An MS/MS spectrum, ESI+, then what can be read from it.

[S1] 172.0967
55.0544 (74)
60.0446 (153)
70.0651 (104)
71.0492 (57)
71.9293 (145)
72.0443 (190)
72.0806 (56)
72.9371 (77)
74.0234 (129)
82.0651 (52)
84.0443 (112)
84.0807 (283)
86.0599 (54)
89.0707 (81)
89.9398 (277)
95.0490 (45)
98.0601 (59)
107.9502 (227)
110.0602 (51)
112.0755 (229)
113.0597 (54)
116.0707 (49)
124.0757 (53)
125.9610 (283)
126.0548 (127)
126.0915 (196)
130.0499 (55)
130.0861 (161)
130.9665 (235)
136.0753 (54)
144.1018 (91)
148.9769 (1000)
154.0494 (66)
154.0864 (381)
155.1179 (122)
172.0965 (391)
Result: The ion is C8H14NO3+. Retention time: 1.4 min.

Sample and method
Species: Mus musculus
Instrument: Q Exactive
Sample: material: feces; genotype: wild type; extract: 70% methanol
Title: BAAT knockout mouse metabolome
Keywords: Mouse, bile acid, BAAT
